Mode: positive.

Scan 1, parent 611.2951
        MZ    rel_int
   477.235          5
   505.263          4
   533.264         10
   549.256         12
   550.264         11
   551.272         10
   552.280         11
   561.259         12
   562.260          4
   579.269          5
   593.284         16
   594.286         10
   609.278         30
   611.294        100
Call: Precursor loses H2O to 593.284, CH4O to 579.269, C2H4O2 to 551.272. Candidate ion formulas, none certain: C27H47O15+ 0.55. Top candidate: [M+H]+ of C27H46O15. If C27H47O15+: main product ions: 593.284 C27H45O14+, 579.269 C26H43O14+, 561.259 C26H41O13+, 551.272 C25H43O13+, 549.256 C25H41O13+, 533.264 C25H41O12+, 505.263 C24H41O11+, 477.235 C22H37O11+. Retention time: 472 s.

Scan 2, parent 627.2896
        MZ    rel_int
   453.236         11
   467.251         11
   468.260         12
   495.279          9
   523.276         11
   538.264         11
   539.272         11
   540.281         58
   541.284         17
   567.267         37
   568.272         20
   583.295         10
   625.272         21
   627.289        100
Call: Precursor loses C2H4O2 to 567.267. Candidate ion formulas, none certain: C27H47O16+ 0.15. Retention time: 473 s.

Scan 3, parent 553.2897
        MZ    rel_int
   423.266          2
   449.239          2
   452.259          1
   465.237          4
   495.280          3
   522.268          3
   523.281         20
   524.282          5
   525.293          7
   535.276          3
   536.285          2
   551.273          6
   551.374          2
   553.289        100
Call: Precursor loses CO to 525.293, CH2O to 523.281. Retention time: 412 s.

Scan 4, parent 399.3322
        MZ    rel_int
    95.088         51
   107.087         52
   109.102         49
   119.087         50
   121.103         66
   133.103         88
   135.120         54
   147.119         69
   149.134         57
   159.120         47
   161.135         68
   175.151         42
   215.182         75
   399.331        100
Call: By mass alone: 109.102 C8H13+, 107.087 C8H11+. Retention time: 416 s.

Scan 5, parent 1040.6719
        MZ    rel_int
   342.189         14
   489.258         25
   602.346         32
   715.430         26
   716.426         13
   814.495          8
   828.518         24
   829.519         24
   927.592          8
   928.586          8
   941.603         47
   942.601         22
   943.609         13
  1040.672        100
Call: No confident match or formula. Retention time: 423 s.

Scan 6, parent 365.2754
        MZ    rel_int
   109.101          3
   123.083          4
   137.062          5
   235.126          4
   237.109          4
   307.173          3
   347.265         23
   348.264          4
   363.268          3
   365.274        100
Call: Precursor loses H2O to 347.265. By mass alone: 109.101 C8H13+. Retention time: 398 s.

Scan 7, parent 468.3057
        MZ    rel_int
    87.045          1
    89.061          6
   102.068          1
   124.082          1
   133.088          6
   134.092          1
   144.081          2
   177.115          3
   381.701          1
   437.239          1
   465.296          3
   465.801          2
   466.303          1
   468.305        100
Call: By mass alone: 144.081 C10H10N+, 87.045 C4H7O2+. Retention time: 409 s.

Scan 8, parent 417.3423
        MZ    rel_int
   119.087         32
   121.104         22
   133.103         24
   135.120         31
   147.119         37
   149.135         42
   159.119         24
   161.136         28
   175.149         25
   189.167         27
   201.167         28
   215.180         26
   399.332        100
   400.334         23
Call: Precursor loses H2O to 399.332. By mass alone: 119.087 C9H11+. Retention time: 417 s.

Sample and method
Source: Ceratotherium simum simum
Mass spectrometer: maXis
Preparation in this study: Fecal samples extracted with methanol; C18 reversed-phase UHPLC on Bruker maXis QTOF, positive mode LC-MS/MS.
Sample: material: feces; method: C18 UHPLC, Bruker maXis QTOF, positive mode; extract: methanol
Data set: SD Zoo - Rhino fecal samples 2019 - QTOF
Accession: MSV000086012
